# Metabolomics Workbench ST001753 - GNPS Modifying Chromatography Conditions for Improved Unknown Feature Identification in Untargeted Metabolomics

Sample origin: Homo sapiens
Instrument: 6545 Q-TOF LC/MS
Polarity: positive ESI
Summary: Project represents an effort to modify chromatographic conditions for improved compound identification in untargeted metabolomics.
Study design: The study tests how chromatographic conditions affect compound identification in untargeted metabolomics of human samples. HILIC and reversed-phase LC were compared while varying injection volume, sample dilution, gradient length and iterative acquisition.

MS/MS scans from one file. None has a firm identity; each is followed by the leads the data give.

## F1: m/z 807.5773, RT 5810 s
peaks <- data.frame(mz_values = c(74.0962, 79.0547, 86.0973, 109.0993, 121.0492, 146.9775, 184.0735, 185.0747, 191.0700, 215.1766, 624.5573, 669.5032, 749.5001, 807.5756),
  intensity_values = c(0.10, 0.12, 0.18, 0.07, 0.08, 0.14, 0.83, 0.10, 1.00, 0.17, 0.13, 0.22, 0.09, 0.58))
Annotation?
A weak lead: PC 38:6, C46H80NO8P, [M+H]+. What was isolated is the M+1 isotope of that ion. (p = 0.57)

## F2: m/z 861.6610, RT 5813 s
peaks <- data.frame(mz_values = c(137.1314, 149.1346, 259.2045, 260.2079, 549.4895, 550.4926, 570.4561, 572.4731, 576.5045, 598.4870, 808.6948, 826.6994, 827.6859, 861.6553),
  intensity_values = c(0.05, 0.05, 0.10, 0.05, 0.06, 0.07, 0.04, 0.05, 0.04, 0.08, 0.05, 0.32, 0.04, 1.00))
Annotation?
Not annotated.

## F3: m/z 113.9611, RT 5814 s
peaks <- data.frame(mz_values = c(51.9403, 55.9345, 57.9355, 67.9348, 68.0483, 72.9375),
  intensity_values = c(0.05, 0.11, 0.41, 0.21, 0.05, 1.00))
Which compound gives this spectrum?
Reads as inorganic or metal-containing ion. (p = 0.80)

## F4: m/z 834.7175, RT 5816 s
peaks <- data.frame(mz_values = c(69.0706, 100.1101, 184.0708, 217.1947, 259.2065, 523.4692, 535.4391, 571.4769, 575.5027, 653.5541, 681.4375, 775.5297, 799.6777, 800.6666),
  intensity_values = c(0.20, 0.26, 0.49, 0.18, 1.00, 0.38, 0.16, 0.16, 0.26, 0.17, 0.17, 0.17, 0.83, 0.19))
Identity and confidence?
Precursor loses H2O + NH3 to 799.6777. Fragments with one fitting formula: 69.0706 C5H9+.

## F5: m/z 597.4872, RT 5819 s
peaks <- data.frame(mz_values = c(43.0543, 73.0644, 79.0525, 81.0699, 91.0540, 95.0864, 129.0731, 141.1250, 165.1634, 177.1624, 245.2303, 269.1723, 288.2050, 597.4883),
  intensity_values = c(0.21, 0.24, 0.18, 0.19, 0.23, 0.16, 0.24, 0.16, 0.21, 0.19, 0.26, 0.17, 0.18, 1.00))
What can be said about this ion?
Fragments with one fitting formula: 165.1634 C12H21+, 95.0864 C7H11+, 91.0540 C7H7+, 81.0699 C6H9+, 43.0543 C3H7+. Often a marker: 91.0540 (benzyl or tropylium); isomers are possible.

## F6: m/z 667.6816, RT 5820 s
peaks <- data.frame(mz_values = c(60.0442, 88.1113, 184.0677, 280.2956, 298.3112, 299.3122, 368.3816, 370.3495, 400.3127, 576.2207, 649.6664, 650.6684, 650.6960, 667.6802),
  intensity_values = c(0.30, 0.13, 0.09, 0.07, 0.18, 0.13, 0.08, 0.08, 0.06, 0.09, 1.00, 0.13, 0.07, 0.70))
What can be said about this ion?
Precursor loses H2O to 649.6664. Fragments with one fitting formula: 88.1113 C5H14N+, 60.0442 C2H6NO+.

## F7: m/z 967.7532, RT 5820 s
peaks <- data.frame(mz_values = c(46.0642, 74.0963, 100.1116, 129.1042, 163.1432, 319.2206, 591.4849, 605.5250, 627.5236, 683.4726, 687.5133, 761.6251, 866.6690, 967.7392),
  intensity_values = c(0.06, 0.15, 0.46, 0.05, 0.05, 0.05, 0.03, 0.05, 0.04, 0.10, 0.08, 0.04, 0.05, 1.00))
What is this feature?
Fragments with one fitting formula: 163.1432 C7H19N2O2+, 100.1116 C6H14N+, 74.0963 C4H12N+, 46.0642 C2H8N+.

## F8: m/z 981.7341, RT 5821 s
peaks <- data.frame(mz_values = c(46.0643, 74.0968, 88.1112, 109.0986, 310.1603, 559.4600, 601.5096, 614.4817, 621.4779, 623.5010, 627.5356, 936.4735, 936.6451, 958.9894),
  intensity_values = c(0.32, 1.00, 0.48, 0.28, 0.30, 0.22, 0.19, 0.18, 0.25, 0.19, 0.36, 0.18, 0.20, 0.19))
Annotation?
Fragments with one fitting formula: 88.1112 C5H14N+, 74.0968 C4H12N+, 46.0643 C2H8N+.

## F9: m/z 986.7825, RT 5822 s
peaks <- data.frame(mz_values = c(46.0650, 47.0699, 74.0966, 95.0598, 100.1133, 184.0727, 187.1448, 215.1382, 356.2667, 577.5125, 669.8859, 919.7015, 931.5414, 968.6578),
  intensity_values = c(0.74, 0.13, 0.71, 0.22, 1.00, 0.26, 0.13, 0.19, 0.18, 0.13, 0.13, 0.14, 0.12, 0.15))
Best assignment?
Fragments with one fitting formula: 95.0598 C5H7N2+, 74.0966 C4H12N+, 46.0650 C2H8N+.

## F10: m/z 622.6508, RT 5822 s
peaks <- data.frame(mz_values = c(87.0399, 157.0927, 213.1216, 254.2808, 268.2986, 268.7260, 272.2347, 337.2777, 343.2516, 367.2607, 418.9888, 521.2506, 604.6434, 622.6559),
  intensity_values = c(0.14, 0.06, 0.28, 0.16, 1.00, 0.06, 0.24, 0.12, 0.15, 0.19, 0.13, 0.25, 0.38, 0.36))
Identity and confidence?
Best ion formula, uncertain: C41H84NO2+.

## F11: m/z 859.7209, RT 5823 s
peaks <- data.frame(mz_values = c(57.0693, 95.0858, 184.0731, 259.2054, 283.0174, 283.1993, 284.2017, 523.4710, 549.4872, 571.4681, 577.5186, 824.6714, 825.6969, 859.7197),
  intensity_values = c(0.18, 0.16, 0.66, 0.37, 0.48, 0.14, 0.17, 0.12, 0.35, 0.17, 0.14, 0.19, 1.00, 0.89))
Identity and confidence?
Fragments with one fitting formula: 95.0858 C7H11+, 57.0693 C4H9+.

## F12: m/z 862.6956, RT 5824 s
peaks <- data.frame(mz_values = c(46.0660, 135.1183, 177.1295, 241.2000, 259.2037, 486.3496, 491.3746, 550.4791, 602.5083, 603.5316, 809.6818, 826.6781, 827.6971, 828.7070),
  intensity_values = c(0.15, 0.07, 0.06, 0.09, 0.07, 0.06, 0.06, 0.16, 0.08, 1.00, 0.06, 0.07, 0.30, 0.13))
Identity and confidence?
Precursor loses H2S to 828.7070. Fragments with one fitting formula: 46.0660 C2H8N+.

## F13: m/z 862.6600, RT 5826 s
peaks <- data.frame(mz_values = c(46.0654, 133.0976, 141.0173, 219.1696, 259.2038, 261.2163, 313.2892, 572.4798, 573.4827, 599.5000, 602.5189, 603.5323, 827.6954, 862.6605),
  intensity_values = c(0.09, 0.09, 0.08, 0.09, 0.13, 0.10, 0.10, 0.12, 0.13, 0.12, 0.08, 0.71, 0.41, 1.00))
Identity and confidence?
Fragments with one fitting formula: 46.0654 C2H8N+.

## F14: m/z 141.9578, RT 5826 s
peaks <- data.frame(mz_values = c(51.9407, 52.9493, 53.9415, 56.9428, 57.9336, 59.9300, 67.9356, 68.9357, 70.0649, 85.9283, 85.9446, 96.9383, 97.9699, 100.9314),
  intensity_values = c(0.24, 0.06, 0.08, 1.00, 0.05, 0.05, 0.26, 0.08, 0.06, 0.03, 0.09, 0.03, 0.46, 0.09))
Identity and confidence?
Reads as inorganic or metal-containing ion. (p = 0.80)

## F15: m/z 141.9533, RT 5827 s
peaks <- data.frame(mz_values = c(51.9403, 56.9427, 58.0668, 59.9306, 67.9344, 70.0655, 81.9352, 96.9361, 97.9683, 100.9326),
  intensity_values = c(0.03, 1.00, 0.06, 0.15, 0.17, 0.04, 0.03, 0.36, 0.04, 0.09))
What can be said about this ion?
Reads as inorganic or metal-containing ion. (p = 0.80)

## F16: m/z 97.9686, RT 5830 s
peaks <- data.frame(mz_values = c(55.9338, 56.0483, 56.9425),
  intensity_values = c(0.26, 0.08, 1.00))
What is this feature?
Reads as inorganic or metal-containing ion. (p = 0.80)

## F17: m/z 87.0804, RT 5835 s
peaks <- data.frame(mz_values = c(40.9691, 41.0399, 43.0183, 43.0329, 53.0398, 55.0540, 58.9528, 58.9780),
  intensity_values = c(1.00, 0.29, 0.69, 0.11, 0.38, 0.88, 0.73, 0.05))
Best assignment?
Likely formula C5H10O ([M+H]+, ion C5H11O+).

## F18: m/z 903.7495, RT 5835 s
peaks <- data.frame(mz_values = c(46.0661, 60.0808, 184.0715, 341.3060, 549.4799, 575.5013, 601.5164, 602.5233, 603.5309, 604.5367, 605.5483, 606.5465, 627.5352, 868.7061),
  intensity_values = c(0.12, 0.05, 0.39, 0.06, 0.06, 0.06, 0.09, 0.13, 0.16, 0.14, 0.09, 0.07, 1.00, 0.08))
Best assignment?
Fragments with one fitting formula: 60.0808 C3H10N+, 46.0661 C2H8N+.

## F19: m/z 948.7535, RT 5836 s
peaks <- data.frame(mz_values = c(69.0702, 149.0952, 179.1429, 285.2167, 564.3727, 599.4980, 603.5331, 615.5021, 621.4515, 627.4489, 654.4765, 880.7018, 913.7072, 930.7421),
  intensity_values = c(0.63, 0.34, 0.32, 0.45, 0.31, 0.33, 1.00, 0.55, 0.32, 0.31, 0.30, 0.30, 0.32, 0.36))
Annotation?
Precursor loses H2O to 930.7421. Fragments with one fitting formula: 69.0702 C5H9+.

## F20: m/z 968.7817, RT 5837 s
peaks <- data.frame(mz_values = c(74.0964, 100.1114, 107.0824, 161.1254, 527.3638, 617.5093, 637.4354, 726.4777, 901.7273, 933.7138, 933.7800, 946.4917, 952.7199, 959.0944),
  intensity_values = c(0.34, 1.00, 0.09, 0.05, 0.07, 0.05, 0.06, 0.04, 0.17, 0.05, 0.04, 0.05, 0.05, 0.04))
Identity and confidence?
Fragments with one fitting formula: 100.1114 C6H14N+, 74.0964 C4H12N+.

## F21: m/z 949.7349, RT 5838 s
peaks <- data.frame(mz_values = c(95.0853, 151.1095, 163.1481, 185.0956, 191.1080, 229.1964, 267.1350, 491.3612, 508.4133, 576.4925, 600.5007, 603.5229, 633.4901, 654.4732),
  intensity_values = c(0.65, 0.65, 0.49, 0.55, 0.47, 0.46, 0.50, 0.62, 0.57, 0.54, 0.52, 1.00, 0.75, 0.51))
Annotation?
Fragments with one fitting formula: 163.1481 C12H19+, 95.0853 C7H11+.

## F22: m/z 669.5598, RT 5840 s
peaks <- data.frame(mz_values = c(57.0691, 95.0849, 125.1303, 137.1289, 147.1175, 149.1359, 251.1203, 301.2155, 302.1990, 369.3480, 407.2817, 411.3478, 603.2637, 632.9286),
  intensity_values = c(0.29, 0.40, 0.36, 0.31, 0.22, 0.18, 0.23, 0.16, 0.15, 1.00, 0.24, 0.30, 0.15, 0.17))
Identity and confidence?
Fragments with one fitting formula: 147.1175 C11H15+, 95.0849 C7H11+, 57.0691 C4H9+.

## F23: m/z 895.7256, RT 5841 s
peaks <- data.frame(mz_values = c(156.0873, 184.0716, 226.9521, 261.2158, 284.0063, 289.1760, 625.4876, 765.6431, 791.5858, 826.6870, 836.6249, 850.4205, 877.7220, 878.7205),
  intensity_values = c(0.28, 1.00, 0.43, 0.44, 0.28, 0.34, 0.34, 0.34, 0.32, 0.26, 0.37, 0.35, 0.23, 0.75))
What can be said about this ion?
A weak lead: PC O-44:5, C52H96NO7P, [M+NH4]+. (p = 0.57).
Peak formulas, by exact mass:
  184.0716 C9H12O4+•
  261.2158 C13H29N2O3+
  625.4876 C32H70N2O7P+
  878.7205 C52H99N2O6P+•

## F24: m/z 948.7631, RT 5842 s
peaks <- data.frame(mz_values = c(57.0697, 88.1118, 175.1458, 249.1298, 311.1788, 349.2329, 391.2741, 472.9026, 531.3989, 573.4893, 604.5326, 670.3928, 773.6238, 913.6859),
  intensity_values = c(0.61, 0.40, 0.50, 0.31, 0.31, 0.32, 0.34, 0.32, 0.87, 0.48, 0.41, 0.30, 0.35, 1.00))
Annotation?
Fragments with one fitting formula: 88.1118 C5H14N+, 57.0697 C4H9+.

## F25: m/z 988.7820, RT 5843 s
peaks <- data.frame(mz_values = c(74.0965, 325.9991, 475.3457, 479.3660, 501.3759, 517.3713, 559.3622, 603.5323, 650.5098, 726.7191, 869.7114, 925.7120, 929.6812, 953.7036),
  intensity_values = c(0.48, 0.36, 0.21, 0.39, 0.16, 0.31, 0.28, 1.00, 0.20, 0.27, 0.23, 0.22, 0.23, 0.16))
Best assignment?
Fragments with one fitting formula: 74.0965 C4H12N+.

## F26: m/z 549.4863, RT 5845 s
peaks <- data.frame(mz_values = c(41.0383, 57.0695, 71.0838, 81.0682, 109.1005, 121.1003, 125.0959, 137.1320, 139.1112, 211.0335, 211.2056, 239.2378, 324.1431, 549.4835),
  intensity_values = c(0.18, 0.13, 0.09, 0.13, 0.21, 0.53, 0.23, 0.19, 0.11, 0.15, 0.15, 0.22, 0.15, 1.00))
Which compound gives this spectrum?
Ranked ion formulas (unconfirmed): C35H65O4+ 0.54; C33H66NaO4+ 0.11. Under C35H65O4+: assigned ions: 239.2378 C16H31O+, 211.2056 C14H27O+, 139.1112 C9H15O+, 137.1320 C10H17+, 125.0959 C8H13O+, 121.1003 C9H13+, 109.1005 C8H13+, 57.0695 C4H9+, 41.0383 C3H5+.

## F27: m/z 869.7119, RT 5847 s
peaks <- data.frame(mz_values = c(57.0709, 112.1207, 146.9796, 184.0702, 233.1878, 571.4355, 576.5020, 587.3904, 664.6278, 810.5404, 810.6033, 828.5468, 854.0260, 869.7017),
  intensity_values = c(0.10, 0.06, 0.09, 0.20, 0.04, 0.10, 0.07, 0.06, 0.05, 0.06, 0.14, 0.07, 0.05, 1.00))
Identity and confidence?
Best ion formula, uncertain: C50H98N2O7P+. A better scan would help confirm this.

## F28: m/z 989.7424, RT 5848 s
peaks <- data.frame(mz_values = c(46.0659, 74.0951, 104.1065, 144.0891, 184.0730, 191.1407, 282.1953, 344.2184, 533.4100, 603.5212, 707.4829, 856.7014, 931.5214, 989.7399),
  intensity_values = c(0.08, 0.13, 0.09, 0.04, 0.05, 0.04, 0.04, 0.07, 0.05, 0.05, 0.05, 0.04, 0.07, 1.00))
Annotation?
Fragments with one fitting formula: 104.1065 C5H14NO+, 74.0951 C4H12N+, 46.0659 C2H8N+. Often a marker: 104.1065 (choline); isomers are possible.

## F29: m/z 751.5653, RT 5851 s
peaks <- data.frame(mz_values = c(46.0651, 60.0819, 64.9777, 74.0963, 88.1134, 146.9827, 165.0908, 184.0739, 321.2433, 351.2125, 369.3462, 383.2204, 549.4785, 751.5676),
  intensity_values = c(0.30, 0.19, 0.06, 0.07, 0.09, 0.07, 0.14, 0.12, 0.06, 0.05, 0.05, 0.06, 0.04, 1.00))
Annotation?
Fragments with one fitting formula: 74.0963 C4H12N+, 46.0651 C2H8N+.
